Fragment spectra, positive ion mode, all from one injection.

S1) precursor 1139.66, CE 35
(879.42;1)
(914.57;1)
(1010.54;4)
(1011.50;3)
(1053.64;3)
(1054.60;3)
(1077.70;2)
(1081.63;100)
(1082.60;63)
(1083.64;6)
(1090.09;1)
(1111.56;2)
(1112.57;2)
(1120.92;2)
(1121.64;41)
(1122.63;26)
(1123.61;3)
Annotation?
Best ion formula, uncertain: C60H92KN8O11+. Another ion of the same compound would help confirm this. RT = 55.5 min

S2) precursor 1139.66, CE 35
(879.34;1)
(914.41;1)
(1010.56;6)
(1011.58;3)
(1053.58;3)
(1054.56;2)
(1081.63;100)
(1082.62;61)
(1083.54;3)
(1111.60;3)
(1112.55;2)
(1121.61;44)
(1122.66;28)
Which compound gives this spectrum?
Tentatively Aureobasidin A, CCC(C)C1NC(=O)C2CCCN2C(=O)C(Cc2ccccc2)N(C)C(=O)C(Cc2ccccc2)NC(=O)C(C(C)C)N(C)C(=O)C(C(C)CC)OC(=O)C(C(C)(C)O)N(C)C(=O)C(CC(C)C)NC(=O)C(C(C)C)N(C)C1=O or a related isomer (C60H92N8O11, [M+K]+). Another ion of the same compound would help confirm this. RT = 55.6 min

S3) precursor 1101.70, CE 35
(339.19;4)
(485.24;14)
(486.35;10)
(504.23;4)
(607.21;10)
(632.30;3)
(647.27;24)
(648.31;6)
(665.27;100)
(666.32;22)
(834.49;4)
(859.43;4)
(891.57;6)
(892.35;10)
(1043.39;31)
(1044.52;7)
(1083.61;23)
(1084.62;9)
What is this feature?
Tentatively Aureobasidin A, CCC(C)C1NC(=O)C2CCCN2C(=O)C(Cc2ccccc2)N(C)C(=O)C(Cc2ccccc2)NC(=O)C(C(C)C)N(C)C(=O)C(C(C)CC)OC(=O)C(C(C)(C)O)N(C)C(=O)C(CC(C)C)NC(=O)C(C(C)C)N(C)C1=O or a related isomer (C60H92N8O11, [M+H]+). A better scan would help confirm this. RT = 55.7 min.
Chance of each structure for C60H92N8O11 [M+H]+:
  Aureobasidin A, CCC(C)C1NC(=O)C2CCCN2C(=O)C(Cc2ccccc2)N(C)C(=O)C(Cc2ccccc2)NC(=O)C(C(C)C)N(C)C(=O)C(C(C)CC)OC(=O)C(C(C)(C)O)N(C)C(=O)C(CC(C)C)NC(=O)C(C(C)C)N(C)C1=O, p=0.52
  CCC(C)C1OC(=O)C(C(C)(C)O)N(C)C(=O)C(CC(C)C)NC(=O)C(C(C)C)N(C)C(=O)C(CC(C)C)NC(=O)C2CCCN2C(=O)C(Cc2ccccc2)N(C)C(=O)C(Cc2ccccc2)NC(=O)C(C(C)C)N(C)C1=O, p=0.03
  something else, p=0.45

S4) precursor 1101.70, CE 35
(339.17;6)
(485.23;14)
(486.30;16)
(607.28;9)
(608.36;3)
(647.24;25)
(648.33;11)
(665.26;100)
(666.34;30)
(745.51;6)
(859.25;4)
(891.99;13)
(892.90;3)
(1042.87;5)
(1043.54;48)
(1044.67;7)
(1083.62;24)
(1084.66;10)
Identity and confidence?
Tentatively Aureobasidin A, CCC(C)C1NC(=O)C2CCCN2C(=O)C(Cc2ccccc2)N(C)C(=O)C(Cc2ccccc2)NC(=O)C(C(C)C)N(C)C(=O)C(C(C)CC)OC(=O)C(C(C)(C)O)N(C)C(=O)C(CC(C)C)NC(=O)C(C(C)C)N(C)C1=O or a related isomer (C60H92N8O11, [M+H]+). RT = 55.7 min.
Chance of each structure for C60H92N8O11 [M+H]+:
  Aureobasidin A, CCC(C)C1NC(=O)C2CCCN2C(=O)C(Cc2ccccc2)N(C)C(=O)C(Cc2ccccc2)NC(=O)C(C(C)C)N(C)C(=O)C(C(C)CC)OC(=O)C(C(C)(C)O)N(C)C(=O)C(CC(C)C)NC(=O)C(C(C)C)N(C)C1=O, p=0.56
  something else, p=0.44

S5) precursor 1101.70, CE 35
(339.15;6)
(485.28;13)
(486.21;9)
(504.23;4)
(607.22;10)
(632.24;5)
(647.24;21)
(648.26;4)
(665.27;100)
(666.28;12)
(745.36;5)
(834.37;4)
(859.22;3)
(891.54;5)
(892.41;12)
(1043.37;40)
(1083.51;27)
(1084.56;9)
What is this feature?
Tentatively Aureobasidin A, CCC(C)C1NC(=O)C2CCCN2C(=O)C(Cc2ccccc2)N(C)C(=O)C(Cc2ccccc2)NC(=O)C(C(C)C)N(C)C(=O)C(C(C)CC)OC(=O)C(C(C)(C)O)N(C)C(=O)C(CC(C)C)NC(=O)C(C(C)C)N(C)C1=O or a related isomer (C60H92N8O11, [M+H]+). A better scan would help confirm this. RT = 55.8 min.
Chance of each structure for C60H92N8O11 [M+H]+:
  Aureobasidin A, CCC(C)C1NC(=O)C2CCCN2C(=O)C(Cc2ccccc2)N(C)C(=O)C(Cc2ccccc2)NC(=O)C(C(C)C)N(C)C(=O)C(C(C)CC)OC(=O)C(C(C)(C)O)N(C)C(=O)C(CC(C)C)NC(=O)C(C(C)C)N(C)C1=O, p=0.52
  CCC(C)C1OC(=O)C(C(C)(C)O)N(C)C(=O)C(CC(C)C)NC(=O)C(C(C)C)N(C)C(=O)C(CC(C)C)NC(=O)C2CCCN2C(=O)C(Cc2ccccc2)N(C)C(=O)C(Cc2ccccc2)NC(=O)C(C(C)C)N(C)C1=O, p=0.03
  something else, p=0.45

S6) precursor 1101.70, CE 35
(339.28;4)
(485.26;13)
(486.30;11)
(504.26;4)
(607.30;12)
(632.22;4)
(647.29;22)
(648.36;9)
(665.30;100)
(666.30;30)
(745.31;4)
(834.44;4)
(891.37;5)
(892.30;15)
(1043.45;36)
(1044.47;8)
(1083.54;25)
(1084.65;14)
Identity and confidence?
Tentatively Aureobasidin A, CCC(C)C1NC(=O)C2CCCN2C(=O)C(Cc2ccccc2)N(C)C(=O)C(Cc2ccccc2)NC(=O)C(C(C)C)N(C)C(=O)C(C(C)CC)OC(=O)C(C(C)(C)O)N(C)C(=O)C(CC(C)C)NC(=O)C(C(C)C)N(C)C1=O or a related isomer (C60H92N8O11, [M+H]+). RT = 55.9 min.
Chance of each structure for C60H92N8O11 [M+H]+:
  Aureobasidin A, CCC(C)C1NC(=O)C2CCCN2C(=O)C(Cc2ccccc2)N(C)C(=O)C(Cc2ccccc2)NC(=O)C(C(C)C)N(C)C(=O)C(C(C)CC)OC(=O)C(C(C)(C)O)N(C)C(=O)C(CC(C)C)NC(=O)C(C(C)C)N(C)C1=O, p=0.56
  something else, p=0.44

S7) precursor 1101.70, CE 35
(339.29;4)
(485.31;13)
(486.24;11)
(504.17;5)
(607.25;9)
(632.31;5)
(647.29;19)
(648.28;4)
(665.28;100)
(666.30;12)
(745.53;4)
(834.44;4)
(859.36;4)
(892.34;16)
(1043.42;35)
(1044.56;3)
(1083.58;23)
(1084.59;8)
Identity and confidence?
Tentatively Aureobasidin A, CCC(C)C1NC(=O)C2CCCN2C(=O)C(Cc2ccccc2)N(C)C(=O)C(Cc2ccccc2)NC(=O)C(C(C)C)N(C)C(=O)C(C(C)CC)OC(=O)C(C(C)(C)O)N(C)C(=O)C(CC(C)C)NC(=O)C(C(C)C)N(C)C1=O or a related isomer (C60H92N8O11, [M+H]+). RT = 56.1 min.
Chance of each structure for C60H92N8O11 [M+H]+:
  Aureobasidin A, CCC(C)C1NC(=O)C2CCCN2C(=O)C(Cc2ccccc2)N(C)C(=O)C(Cc2ccccc2)NC(=O)C(C(C)C)N(C)C(=O)C(C(C)CC)OC(=O)C(C(C)(C)O)N(C)C(=O)C(CC(C)C)NC(=O)C(C(C)C)N(C)C1=O, p=0.56
  something else, p=0.44

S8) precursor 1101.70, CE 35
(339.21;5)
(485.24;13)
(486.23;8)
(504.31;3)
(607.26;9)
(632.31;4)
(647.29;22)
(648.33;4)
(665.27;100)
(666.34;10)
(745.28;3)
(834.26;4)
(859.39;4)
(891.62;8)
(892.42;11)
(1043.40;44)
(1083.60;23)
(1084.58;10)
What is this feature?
Tentatively Aureobasidin A, CCC(C)C1NC(=O)C2CCCN2C(=O)C(Cc2ccccc2)N(C)C(=O)C(Cc2ccccc2)NC(=O)C(C(C)C)N(C)C(=O)C(C(C)CC)OC(=O)C(C(C)(C)O)N(C)C(=O)C(CC(C)C)NC(=O)C(C(C)C)N(C)C1=O or a related isomer (C60H92N8O11, [M+H]+). RT = 56.7 min.
Chance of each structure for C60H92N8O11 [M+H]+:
  Aureobasidin A, CCC(C)C1NC(=O)C2CCCN2C(=O)C(Cc2ccccc2)N(C)C(=O)C(Cc2ccccc2)NC(=O)C(C(C)C)N(C)C(=O)C(C(C)CC)OC(=O)C(C(C)(C)O)N(C)C(=O)C(CC(C)C)NC(=O)C(C(C)C)N(C)C1=O, p=0.56
  something else, p=0.44

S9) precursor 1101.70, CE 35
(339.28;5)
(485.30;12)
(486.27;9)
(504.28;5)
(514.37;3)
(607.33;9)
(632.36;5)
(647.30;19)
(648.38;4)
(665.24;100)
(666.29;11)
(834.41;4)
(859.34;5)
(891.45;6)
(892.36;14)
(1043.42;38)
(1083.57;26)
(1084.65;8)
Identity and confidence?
Tentatively Aureobasidin A, CCC(C)C1NC(=O)C2CCCN2C(=O)C(Cc2ccccc2)N(C)C(=O)C(Cc2ccccc2)NC(=O)C(C(C)C)N(C)C(=O)C(C(C)CC)OC(=O)C(C(C)(C)O)N(C)C(=O)C(CC(C)C)NC(=O)C(C(C)C)N(C)C1=O or a related isomer (C60H92N8O11, [M+H]+). A better scan would help confirm this. RT = 56.7 min.
Chance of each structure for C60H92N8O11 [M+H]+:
  Aureobasidin A, CCC(C)C1NC(=O)C2CCCN2C(=O)C(Cc2ccccc2)N(C)C(=O)C(Cc2ccccc2)NC(=O)C(C(C)C)N(C)C(=O)C(C(C)CC)OC(=O)C(C(C)(C)O)N(C)C(=O)C(CC(C)C)NC(=O)C(C(C)C)N(C)C1=O, p=0.52
  CCC(C)C1OC(=O)C(C(C)(C)O)N(C)C(=O)C(CC(C)C)NC(=O)C(C(C)C)N(C)C(=O)C(CC(C)C)NC(=O)C2CCCN2C(=O)C(Cc2ccccc2)N(C)C(=O)C(Cc2ccccc2)NC(=O)C(C(C)C)N(C)C1=O, p=0.04
  something else, p=0.44

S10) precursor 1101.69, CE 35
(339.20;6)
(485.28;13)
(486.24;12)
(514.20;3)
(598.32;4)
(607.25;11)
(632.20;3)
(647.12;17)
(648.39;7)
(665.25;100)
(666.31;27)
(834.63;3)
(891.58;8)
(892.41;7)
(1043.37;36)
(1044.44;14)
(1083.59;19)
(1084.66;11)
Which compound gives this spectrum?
Tentatively Aureobasidin A, CCC(C)C1NC(=O)C2CCCN2C(=O)C(Cc2ccccc2)N(C)C(=O)C(Cc2ccccc2)NC(=O)C(C(C)C)N(C)C(=O)C(C(C)CC)OC(=O)C(C(C)(C)O)N(C)C(=O)C(CC(C)C)NC(=O)C(C(C)C)N(C)C1=O or a related isomer (C60H92N8O11, [M+H]+). A better scan would help confirm this. RT = 56.8 min.
Chance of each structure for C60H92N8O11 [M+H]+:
  Aureobasidin A, CCC(C)C1NC(=O)C2CCCN2C(=O)C(Cc2ccccc2)N(C)C(=O)C(Cc2ccccc2)NC(=O)C(C(C)C)N(C)C(=O)C(C(C)CC)OC(=O)C(C(C)(C)O)N(C)C(=O)C(CC(C)C)NC(=O)C(C(C)C)N(C)C1=O, p=0.52
  CCC(C)C1OC(=O)C(C(C)(C)O)N(C)C(=O)C(CC(C)C)NC(=O)C(C(C)C)N(C)C(=O)C(CC(C)C)NC(=O)C2CCCN2C(=O)C(Cc2ccccc2)N(C)C(=O)C(Cc2ccccc2)NC(=O)C(C(C)C)N(C)C1=O, p=0.04
  something else, p=0.44

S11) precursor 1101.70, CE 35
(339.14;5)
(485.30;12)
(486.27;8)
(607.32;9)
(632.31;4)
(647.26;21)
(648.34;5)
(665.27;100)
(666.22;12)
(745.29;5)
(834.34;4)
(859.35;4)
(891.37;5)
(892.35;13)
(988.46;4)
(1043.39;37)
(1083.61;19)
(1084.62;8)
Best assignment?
Tentatively Aureobasidin A, CCC(C)C1NC(=O)C2CCCN2C(=O)C(Cc2ccccc2)N(C)C(=O)C(Cc2ccccc2)NC(=O)C(C(C)C)N(C)C(=O)C(C(C)CC)OC(=O)C(C(C)(C)O)N(C)C(=O)C(CC(C)C)NC(=O)C(C(C)C)N(C)C1=O or a related isomer (C60H92N8O11, [M+H]+). A better scan would help confirm this. RT = 56.9 min.
Chance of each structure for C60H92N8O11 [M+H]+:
  Aureobasidin A, CCC(C)C1NC(=O)C2CCCN2C(=O)C(Cc2ccccc2)N(C)C(=O)C(Cc2ccccc2)NC(=O)C(C(C)C)N(C)C(=O)C(C(C)CC)OC(=O)C(C(C)(C)O)N(C)C(=O)C(CC(C)C)NC(=O)C(C(C)C)N(C)C1=O, p=0.52
  CCC(C)C1OC(=O)C(C(C)(C)O)N(C)C(=O)C(CC(C)C)NC(=O)C(C(C)C)N(C)C(=O)C(CC(C)C)NC(=O)C2CCCN2C(=O)C(Cc2ccccc2)N(C)C(=O)C(Cc2ccccc2)NC(=O)C(C(C)C)N(C)C1=O, p=0.04
  something else, p=0.44

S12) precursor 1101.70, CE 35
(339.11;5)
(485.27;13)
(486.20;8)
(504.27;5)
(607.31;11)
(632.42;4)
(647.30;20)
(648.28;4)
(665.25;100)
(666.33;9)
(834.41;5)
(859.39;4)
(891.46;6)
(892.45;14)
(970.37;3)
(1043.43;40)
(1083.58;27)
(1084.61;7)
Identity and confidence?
Tentatively Aureobasidin A, CCC(C)C1NC(=O)C2CCCN2C(=O)C(Cc2ccccc2)N(C)C(=O)C(Cc2ccccc2)NC(=O)C(C(C)C)N(C)C(=O)C(C(C)CC)OC(=O)C(C(C)(C)O)N(C)C(=O)C(CC(C)C)NC(=O)C(C(C)C)N(C)C1=O or a related isomer (C60H92N8O11, [M+H]+). A better scan would help confirm this. RT = 57.0 min.
Chance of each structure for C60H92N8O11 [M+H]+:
  Aureobasidin A, CCC(C)C1NC(=O)C2CCCN2C(=O)C(Cc2ccccc2)N(C)C(=O)C(Cc2ccccc2)NC(=O)C(C(C)C)N(C)C(=O)C(C(C)CC)OC(=O)C(C(C)(C)O)N(C)C(=O)C(CC(C)C)NC(=O)C(C(C)C)N(C)C1=O, p=0.52
  CCC(C)C1OC(=O)C(C(C)(C)O)N(C)C(=O)C(CC(C)C)NC(=O)C(C(C)C)N(C)C(=O)C(CC(C)C)NC(=O)C2CCCN2C(=O)C(Cc2ccccc2)N(C)C(=O)C(Cc2ccccc2)NC(=O)C(C(C)C)N(C)C1=O, p=0.04
  something else, p=0.44

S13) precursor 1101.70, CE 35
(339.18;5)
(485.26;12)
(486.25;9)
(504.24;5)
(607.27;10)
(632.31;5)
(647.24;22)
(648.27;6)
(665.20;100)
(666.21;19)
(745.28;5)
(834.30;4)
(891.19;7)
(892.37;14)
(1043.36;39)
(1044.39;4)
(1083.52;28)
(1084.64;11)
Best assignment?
Tentatively Aureobasidin A, CCC(C)C1NC(=O)C2CCCN2C(=O)C(Cc2ccccc2)N(C)C(=O)C(Cc2ccccc2)NC(=O)C(C(C)C)N(C)C(=O)C(C(C)CC)OC(=O)C(C(C)(C)O)N(C)C(=O)C(CC(C)C)NC(=O)C(C(C)C)N(C)C1=O or a related isomer (C60H92N8O11, [M+H]+). A better scan would help confirm this. RT = 57.0 min.
Chance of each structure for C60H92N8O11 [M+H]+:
  Aureobasidin A, CCC(C)C1NC(=O)C2CCCN2C(=O)C(Cc2ccccc2)N(C)C(=O)C(Cc2ccccc2)NC(=O)C(C(C)C)N(C)C(=O)C(C(C)CC)OC(=O)C(C(C)(C)O)N(C)C(=O)C(CC(C)C)NC(=O)C(C(C)C)N(C)C1=O, p=0.52
  CCC(C)C1OC(=O)C(C(C)(C)O)N(C)C(=O)C(CC(C)C)NC(=O)C(C(C)C)N(C)C(=O)C(CC(C)C)NC(=O)C2CCCN2C(=O)C(Cc2ccccc2)N(C)C(=O)C(Cc2ccccc2)NC(=O)C(C(C)C)N(C)C1=O, p=0.04
  something else, p=0.44

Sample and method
Listed for the study as a whole: Arabidopsis thaliana, blank sample
Mass spectrometer: LTQ-FT (Thermo Fisher Scientific)
Run details: tissue: leaf; genotype: wild-type; organism: Arabidopsis thaliana; ecotype: Col-0
Dataset: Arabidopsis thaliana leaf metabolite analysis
